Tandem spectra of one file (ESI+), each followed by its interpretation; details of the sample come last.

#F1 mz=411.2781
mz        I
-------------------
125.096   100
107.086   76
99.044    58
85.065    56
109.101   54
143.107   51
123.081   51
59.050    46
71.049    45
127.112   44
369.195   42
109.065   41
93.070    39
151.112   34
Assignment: Tentative composition C23H39O6+. A better scan would help confirm this. Confidence 0.86. RT = 177 s.
Peak formulas, by exact mass: m/z 59.050 C3H7O+; m/z 71.049 C4H7O+; m/z 85.065 C5H9O+; m/z 93.070 C7H9+; m/z 99.044 C5H7O2+; m/z 107.086 C8H11+; m/z 109.065 C7H9O+; m/z 109.101 C8H13+; m/z 127.112 C8H15O+; m/z 143.107 C8H15O2+; m/z 151.112 C10H15O+

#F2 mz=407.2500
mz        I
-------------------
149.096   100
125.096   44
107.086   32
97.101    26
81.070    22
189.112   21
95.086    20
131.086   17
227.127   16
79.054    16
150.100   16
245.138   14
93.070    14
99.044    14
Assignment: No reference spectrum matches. Formula: undetermined. Small ions: 131.086 C10H11+, 107.086 C8H11+, 97.101 C7H13+, 95.086 C7H11+, 93.070 C7H9+, 81.070 C6H9+, 79.054 C6H7+. RT = 175 s

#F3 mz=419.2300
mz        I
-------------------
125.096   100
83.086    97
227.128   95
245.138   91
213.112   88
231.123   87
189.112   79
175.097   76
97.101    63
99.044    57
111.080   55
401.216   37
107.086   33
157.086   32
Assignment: Tentative composition C20H35O9+. RT = 174 s.
Peak formulas, by exact mass: m/z 83.086 C6H11+; m/z 97.101 C7H13+; m/z 99.044 C5H7O2+; m/z 107.086 C8H11+; m/z 111.080 C7H11O+; m/z 157.086 C8H13O3+; m/z 175.097 C8H15O4+; m/z 189.112 C9H17O4+; m/z 213.112 C11H17O4+; m/z 227.128 C12H19O4+; m/z 231.123 C11H19O5+; m/z 245.138 C12H21O5+; m/z 401.216 C20H33O8+ (loss of H2O)

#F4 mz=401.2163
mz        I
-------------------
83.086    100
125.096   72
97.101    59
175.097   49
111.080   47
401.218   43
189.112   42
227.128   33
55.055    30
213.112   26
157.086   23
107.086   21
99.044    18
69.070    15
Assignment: Tentative composition C20H33O8+. Confidence 0.70. RT = 175 s.
Peak formulas, by exact mass: m/z 55.055 C4H7+; m/z 69.070 C5H9+; m/z 83.086 C6H11+; m/z 97.101 C7H13+; m/z 99.044 C5H7O2+; m/z 107.086 C8H11+; m/z 111.080 C7H11O+; m/z 157.086 C8H13O3+; m/z 175.097 C8H15O4+; m/z 189.112 C9H17O4+; m/z 213.112 C11H17O4+; m/z 227.128 C12H19O4+; m/z 401.218 C20H33O8+ precursor

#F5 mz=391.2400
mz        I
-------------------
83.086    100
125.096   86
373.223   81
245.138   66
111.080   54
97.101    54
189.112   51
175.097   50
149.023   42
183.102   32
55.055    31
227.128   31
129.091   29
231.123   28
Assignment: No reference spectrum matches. Formula: undetermined. Small ions: 97.101 C7H13+, 83.086 C6H11+, 55.055 C4H7+. RT = 170 s

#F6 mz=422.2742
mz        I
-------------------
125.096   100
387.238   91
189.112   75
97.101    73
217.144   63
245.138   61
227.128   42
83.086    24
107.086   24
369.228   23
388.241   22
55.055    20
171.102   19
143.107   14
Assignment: Tentative composition C20H40NO8+. RT = 178 s.
Peak formulas, by exact mass: m/z 55.055 C4H7+; m/z 83.086 C6H11+; m/z 97.101 C7H13+; m/z 107.086 C8H11+; m/z 143.107 C8H15O2+; m/z 171.102 C9H15O3+; m/z 189.112 C9H17O4+; m/z 217.144 C11H21O4+; m/z 227.128 C12H19O4+; m/z 245.138 C12H21O5+; m/z 369.228 C20H33O6+ (loss of 2 H2O + NH3); m/z 387.238 C20H35O7+ (loss of H2O + NH3)

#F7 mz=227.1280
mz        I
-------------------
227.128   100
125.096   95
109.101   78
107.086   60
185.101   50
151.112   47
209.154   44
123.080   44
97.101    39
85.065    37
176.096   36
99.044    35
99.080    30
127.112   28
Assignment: C12H19O4+; most likely C12H18O4 as [M+H]+. No structure assigned. Confidence 0.75. RT = 176 s.
Peak formulas, by exact mass: m/z 85.065 C5H9O+; m/z 97.101 C7H13+; m/z 99.044 C5H7O2+; m/z 99.080 C6H11O+; m/z 107.086 C8H11+; m/z 109.101 C8H13+; m/z 127.112 C8H15O+; m/z 151.112 C10H15O+ (loss of C2H4O3); m/z 227.128 C12H19O4+ precursor

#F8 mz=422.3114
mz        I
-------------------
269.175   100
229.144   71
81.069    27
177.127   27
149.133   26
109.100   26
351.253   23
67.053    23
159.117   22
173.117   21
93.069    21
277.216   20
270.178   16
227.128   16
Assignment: The ion is C21H44NO7+. Likely class: Fatty Acyls. Confidence 0.97. RT = 170 s.
Peak formulas, by exact mass: m/z 67.053 C5H7+; m/z 81.069 C6H9+; m/z 93.069 C7H9+; m/z 109.100 C8H13+; m/z 149.133 C11H17+; m/z 159.117 C12H15+; m/z 173.117 C9H17O3+; m/z 177.127 C12H17O+; m/z 227.128 C12H19O4+; m/z 229.144 C12H21O4+; m/z 277.216 C18H29O2+; m/z 351.253 C21H35O4+ (loss of H9NO3)

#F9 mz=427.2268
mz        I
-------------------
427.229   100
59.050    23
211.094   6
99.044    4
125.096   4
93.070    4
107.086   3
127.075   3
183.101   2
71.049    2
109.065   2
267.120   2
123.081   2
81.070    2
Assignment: C20H36NaO8+; most likely C20H36O8 as [M+Na]+. No structure assigned. Confidence 0.88. RT = 178 s.
Peak formulas, by exact mass: m/z 59.050 C3H7O+; m/z 71.049 C4H7O+; m/z 81.070 C6H9+; m/z 93.070 C7H9+; m/z 99.044 C5H7O2+; m/z 107.086 C8H11+; m/z 109.065 C7H9O+; m/z 127.075 C7H11O2+; m/z 183.101 C10H15O3+; m/z 211.094 C9H16NaO4+; m/z 267.120 C12H20NaO5+; m/z 427.229 C20H36NaO8+ precursor

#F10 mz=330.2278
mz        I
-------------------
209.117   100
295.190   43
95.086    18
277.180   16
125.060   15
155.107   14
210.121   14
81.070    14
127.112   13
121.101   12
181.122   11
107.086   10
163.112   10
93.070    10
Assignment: C17H32NO5+; most likely C17H28O5 as [M+NH4]+. No structure assigned. Confidence 0.98. RT = 174 s.
Peak formulas, by exact mass: m/z 81.070 C6H9+; m/z 93.070 C7H9+; m/z 95.086 C7H11+; m/z 107.086 C8H11+; m/z 125.060 C7H9O2+; m/z 127.112 C8H15O+; m/z 155.107 C9H15O2+; m/z 163.112 C11H15O+; m/z 181.122 C11H17O2+; m/z 277.180 C17H25O3+ (loss of 2 H2O + NH3); m/z 295.190 C17H27O4+ (loss of H2O + NH3)

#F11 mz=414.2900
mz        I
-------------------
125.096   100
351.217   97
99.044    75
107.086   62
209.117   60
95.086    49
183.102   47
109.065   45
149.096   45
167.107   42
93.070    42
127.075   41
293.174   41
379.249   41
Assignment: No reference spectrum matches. Formula: undetermined. Small ions: 107.086 C8H11+, 95.086 C7H11+, 93.070 C7H9+. RT = 171 s

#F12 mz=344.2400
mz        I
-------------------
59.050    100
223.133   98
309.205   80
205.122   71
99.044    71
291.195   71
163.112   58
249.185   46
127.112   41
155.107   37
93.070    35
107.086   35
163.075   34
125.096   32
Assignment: C18H34NO5+; most likely C18H30O5 as [M+NH4]+. No structure assigned. A better scan would help confirm this. Confidence 0.75. RT = 175 s.
Peak formulas, by exact mass: m/z 59.050 C3H7O+; m/z 93.070 C7H9+; m/z 99.044 C5H7O2+; m/z 107.086 C8H11+; m/z 127.112 C8H15O+; m/z 155.107 C9H15O2+; m/z 163.075 C10H11O2+; m/z 163.112 C11H15O+; m/z 249.185 C16H25O2+ (loss of C2H9NO3); m/z 291.195 C18H27O3+ (loss of 2 H2O + NH3); m/z 309.205 C18H29O4+ (loss of H2O + NH3)

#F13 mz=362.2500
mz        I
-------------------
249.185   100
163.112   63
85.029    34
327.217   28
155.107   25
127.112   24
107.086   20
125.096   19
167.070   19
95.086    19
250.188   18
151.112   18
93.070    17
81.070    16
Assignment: C18H36NO6+; most likely C18H32O6 as [M+NH4]+. No structure assigned. Confidence 0.81. RT = 174 s.
Peak formulas, by exact mass: m/z 81.070 C6H9+; m/z 85.029 C4H5O2+; m/z 93.070 C7H9+; m/z 95.086 C7H11+; m/z 107.086 C8H11+; m/z 127.112 C8H15O+; m/z 151.112 C10H15O+; m/z 155.107 C9H15O2+; m/z 163.112 C11H15O+; m/z 167.070 C9H11O3+; m/z 249.185 C16H25O2+; m/z 327.217 C18H31O5+ (loss of H2O + NH3)

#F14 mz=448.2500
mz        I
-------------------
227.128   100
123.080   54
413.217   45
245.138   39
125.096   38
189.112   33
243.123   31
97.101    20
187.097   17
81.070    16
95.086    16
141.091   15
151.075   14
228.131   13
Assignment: Tentative composition C21H38NO9+. RT = 175 s.
Peak formulas, by exact mass: m/z 81.070 C6H9+; m/z 95.086 C7H11+; m/z 97.101 C7H13+; m/z 141.091 C8H13O2+; m/z 151.075 C9H11O2+; m/z 187.097 C9H15O4+; m/z 189.112 C9H17O4+; m/z 227.128 C12H19O4+; m/z 243.123 C12H19O5+; m/z 245.138 C12H21O5+; m/z 413.217 C21H33O8+ (loss of H2O + NH3)

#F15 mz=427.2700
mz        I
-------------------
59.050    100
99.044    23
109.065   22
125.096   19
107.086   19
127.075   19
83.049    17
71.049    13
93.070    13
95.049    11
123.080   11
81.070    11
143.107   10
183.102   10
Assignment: Tentative composition C23H39O7+. A better scan would help confirm this. Confidence 0.74. RT = 175 s.
Peak formulas, by exact mass: m/z 59.050 C3H7O+; m/z 71.049 C4H7O+; m/z 81.070 C6H9+; m/z 83.049 C5H7O+; m/z 93.070 C7H9+; m/z 95.049 C6H7O+; m/z 99.044 C5H7O2+; m/z 107.086 C8H11+; m/z 109.065 C7H9O+; m/z 127.075 C7H11O2+; m/z 143.107 C8H15O2+; m/z 183.102 C10H15O3+

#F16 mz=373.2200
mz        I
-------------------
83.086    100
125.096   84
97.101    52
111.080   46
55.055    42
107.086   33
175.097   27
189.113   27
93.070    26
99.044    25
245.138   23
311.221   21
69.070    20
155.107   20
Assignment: C19H33O7+; most likely C19H32O7 as [M+H]+. No structure assigned. Confidence 0.71. RT = 170 s.
Peak formulas, by exact mass: m/z 55.055 C4H7+; m/z 69.070 C5H9+; m/z 83.086 C6H11+; m/z 93.070 C7H9+; m/z 97.101 C7H13+; m/z 99.044 C5H7O2+; m/z 107.086 C8H11+; m/z 111.080 C7H11O+; m/z 155.107 C9H15O2+; m/z 175.097 C8H15O4+; m/z 189.113 C9H17O4+; m/z 245.138 C12H21O5+; m/z 311.221 C18H31O4+ (loss of CH2O3)

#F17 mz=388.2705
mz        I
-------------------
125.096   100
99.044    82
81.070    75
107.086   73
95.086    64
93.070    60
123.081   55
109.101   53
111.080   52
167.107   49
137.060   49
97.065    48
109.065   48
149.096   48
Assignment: Tentative composition C20H38NO6+. Another ion of the same compound would help confirm this. Confidence 0.71. RT = 171 s.
Peak formulas, by exact mass: m/z 81.070 C6H9+; m/z 93.070 C7H9+; m/z 95.086 C7H11+; m/z 97.065 C6H9O+; m/z 99.044 C5H7O2+; m/z 107.086 C8H11+; m/z 109.065 C7H9O+; m/z 109.101 C8H13+; m/z 111.080 C7H11O+; m/z 137.060 C8H9O2+; m/z 149.096 C10H13O+; m/z 167.107 C10H15O2+

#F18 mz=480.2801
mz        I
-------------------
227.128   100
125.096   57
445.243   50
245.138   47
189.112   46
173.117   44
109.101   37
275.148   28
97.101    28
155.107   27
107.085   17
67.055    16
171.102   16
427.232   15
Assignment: Tentative composition C22H42NO10+. RT = 176 s.
Peak formulas, by exact mass: m/z 67.055 C5H7+; m/z 97.101 C7H13+; m/z 107.085 C8H11+; m/z 109.101 C8H13+; m/z 155.107 C9H15O2+; m/z 171.102 C9H15O3+; m/z 173.117 C9H17O3+; m/z 189.112 C9H17O4+; m/z 227.128 C12H19O4+; m/z 245.138 C12H21O5+; m/z 275.148 C13H23O6+; m/z 427.232 C22H35O8+ (loss of 2 H2O + NH3); m/z 445.243 C22H37O9+ (loss of H2O + NH3)

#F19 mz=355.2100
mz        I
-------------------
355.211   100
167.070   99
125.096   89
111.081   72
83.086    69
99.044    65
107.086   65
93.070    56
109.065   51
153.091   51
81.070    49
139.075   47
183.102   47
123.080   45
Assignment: Tentative composition C19H31O6+. Confidence 0.81. RT = 169 s.
Peak formulas, by exact mass: m/z 81.070 C6H9+; m/z 83.086 C6H11+; m/z 93.070 C7H9+; m/z 99.044 C5H7O2+; m/z 107.086 C8H11+; m/z 109.065 C7H9O+; m/z 111.081 C7H11O+; m/z 139.075 C8H11O2+; m/z 153.091 C9H13O2+; m/z 167.070 C9H11O3+; m/z 183.102 C10H15O3+; m/z 355.211 C19H31O6+ precursor

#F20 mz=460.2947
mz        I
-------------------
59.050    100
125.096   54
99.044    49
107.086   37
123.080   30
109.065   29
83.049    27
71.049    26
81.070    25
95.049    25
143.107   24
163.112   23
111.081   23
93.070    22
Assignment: C23H42NO8+; most likely C23H38O8 as [M+NH4]+. No structure assigned. A better scan would help confirm this. Confidence 0.83. RT = 173 s.
Peak formulas, by exact mass: m/z 59.050 C3H7O+; m/z 71.049 C4H7O+; m/z 81.070 C6H9+; m/z 83.049 C5H7O+; m/z 93.070 C7H9+; m/z 95.049 C6H7O+; m/z 99.044 C5H7O2+; m/z 107.086 C8H11+; m/z 109.065 C7H9O+; m/z 111.081 C7H11O+; m/z 143.107 C8H15O2+; m/z 163.112 C11H15O+

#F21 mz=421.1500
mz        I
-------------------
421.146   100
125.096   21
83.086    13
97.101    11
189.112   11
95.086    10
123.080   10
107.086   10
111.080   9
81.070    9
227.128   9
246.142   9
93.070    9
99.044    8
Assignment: Tentative composition C19H26NaO9+. Another ion of the same compound would help confirm this. Confidence 0.74. RT = 174 s.
Peak formulas, by exact mass: m/z 81.070 C6H9+; m/z 83.086 C6H11+; m/z 93.070 C7H9+; m/z 95.086 C7H11+; m/z 97.101 C7H13+; m/z 99.044 C5H7O2+; m/z 107.086 C8H11+; m/z 111.080 C7H11O+; m/z 189.112 C9H17O4+; m/z 227.128 C12H19O4+; m/z 421.146 C19H26NaO9+ precursor

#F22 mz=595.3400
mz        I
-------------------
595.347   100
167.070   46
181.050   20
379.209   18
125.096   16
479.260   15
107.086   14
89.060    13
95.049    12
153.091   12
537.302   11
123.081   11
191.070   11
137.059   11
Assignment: Tentative composition C30H52NaO10+. A better scan would help confirm this. Confidence 0.70. RT = 169 s.
Peak formulas, by exact mass: m/z 89.060 C4H9O2+; m/z 95.049 C6H7O+; m/z 107.086 C8H11+; m/z 137.059 C8H9O2+; m/z 153.091 C9H13O2+; m/z 167.070 C9H11O3+; m/z 181.050 C9H9O4+; m/z 191.070 C11H11O3+; m/z 479.260 C24H40NaO8+; m/z 595.347 C30H52NaO10+ precursor

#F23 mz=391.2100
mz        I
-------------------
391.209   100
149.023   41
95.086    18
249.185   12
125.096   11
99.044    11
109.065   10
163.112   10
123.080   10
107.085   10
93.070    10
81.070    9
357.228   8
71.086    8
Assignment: Tentative composition C20H32NaO6+. A better scan would help confirm this. Confidence 0.68. RT = 174 s.
Peak formulas, by exact mass: m/z 71.086 C5H11+; m/z 81.070 C6H9+; m/z 93.070 C7H9+; m/z 95.086 C7H11+; m/z 99.044 C5H7O2+; m/z 107.085 C8H11+; m/z 109.065 C7H9O+; m/z 149.023 C8H5O3+; m/z 163.112 C11H15O+; m/z 391.209 C20H32NaO6+ precursor

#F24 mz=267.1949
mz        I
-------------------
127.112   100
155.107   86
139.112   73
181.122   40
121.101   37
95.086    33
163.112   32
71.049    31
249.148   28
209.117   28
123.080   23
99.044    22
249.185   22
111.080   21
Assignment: C16H27O3+; most likely C16H26O3 as [M+H]+. No structure assigned. Confidence 0.79. RT = 175 s.
Peak formulas, by exact mass: m/z 71.049 C4H7O+; m/z 95.086 C7H11+; m/z 99.044 C5H7O2+; m/z 111.080 C7H11O+; m/z 127.112 C8H15O+; m/z 139.112 C9H15O+; m/z 155.107 C9H15O2+; m/z 163.112 C11H15O+; m/z 181.122 C11H17O2+ (loss of C5H10O); m/z 209.117 C12H17O3+ (loss of C4H10); m/z 249.185 C16H25O2+ (loss of H2O)

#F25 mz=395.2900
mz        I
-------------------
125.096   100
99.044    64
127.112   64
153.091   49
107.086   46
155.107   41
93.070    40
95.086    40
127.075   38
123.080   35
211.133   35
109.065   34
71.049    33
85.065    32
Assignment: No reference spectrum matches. Tentative formulas, best first: C22H39N2O4+ (100% of fragment height). Small ions: 107.086 C8H11+, 95.086 C7H11+, 93.070 C7H9+. RT = 173 s

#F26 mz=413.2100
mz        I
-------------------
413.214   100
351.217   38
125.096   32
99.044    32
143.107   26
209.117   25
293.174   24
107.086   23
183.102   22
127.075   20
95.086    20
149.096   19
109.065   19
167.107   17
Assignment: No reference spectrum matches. Tentative formulas, best first: C20H33N2O5S+ (100% of fragment height). Small ions: 107.086 C8H11+, 95.086 C7H11+. RT = 170 s

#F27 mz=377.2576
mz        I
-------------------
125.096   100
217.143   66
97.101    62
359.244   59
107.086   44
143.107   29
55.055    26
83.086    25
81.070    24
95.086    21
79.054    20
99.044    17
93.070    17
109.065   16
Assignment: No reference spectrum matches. Tentative formulas, best first: C20H33N4O3+ (100% of fragment height). Small ions: 107.086 C8H11+, 97.101 C7H13+, 95.086 C7H11+, 93.070 C7H9+, 83.086 C6H11+, 81.070 C6H9+, 79.054 C6H7+, 55.055 C4H7+. RT = 172 s

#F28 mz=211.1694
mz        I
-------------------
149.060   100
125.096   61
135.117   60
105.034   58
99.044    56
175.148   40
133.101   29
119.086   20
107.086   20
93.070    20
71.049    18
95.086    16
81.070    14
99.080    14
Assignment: C13H23O2+; most likely C13H22O2 as [M+H]+. No structure assigned. Confidence 0.91. RT = 173 s.
Peak formulas, by exact mass: m/z 71.049 C4H7O+; m/z 81.070 C6H9+; m/z 93.070 C7H9+; m/z 95.086 C7H11+; m/z 99.044 C5H7O2+; m/z 99.080 C6H11O+; m/z 107.086 C8H11+; m/z 133.101 C10H13+ (loss of C3H10O2); m/z 135.117 C10H15+ (loss of C3H8O2); m/z 175.148 C13H19+ (loss of 2 H2O)
Chance of each structure for C13H22O2 [M+H]+: 4-(4-hydroxy-2,6,6-trimethylcyclohexen-1-yl)butan-2-one, CC(=O)CCC1=C(C)CC(O)CC1(C)C 0.10; C=C1CCC(O)C(C)(C)C1CCC(C)=O 0.07; CC(=O)CCC1C2(C)CCC(O2)C1(C)C 0.05; not listed 0.78

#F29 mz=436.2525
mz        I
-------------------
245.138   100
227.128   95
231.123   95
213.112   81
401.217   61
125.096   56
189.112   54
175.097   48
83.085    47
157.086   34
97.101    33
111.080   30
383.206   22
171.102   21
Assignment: Tentative composition C20H38NO9+. RT = 175 s.
Peak formulas, by exact mass: m/z 83.085 C6H11+; m/z 97.101 C7H13+; m/z 111.080 C7H11O+; m/z 157.086 C8H13O3+; m/z 171.102 C9H15O3+; m/z 175.097 C8H15O4+; m/z 189.112 C9H17O4+; m/z 213.112 C11H17O4+; m/z 227.128 C12H19O4+; m/z 231.123 C11H19O5+; m/z 245.138 C12H21O5+; m/z 383.206 C20H31O7+ (loss of 2 H2O + NH3); m/z 401.217 C20H33O8+ (loss of H2O + NH3)

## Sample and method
Source: Homo sapiens
MS platform: Q Exactive
Material: arm skin swab
Method: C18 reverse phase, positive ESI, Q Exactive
Extract: ethanol-water (9:1)
Time: day 6
Accession: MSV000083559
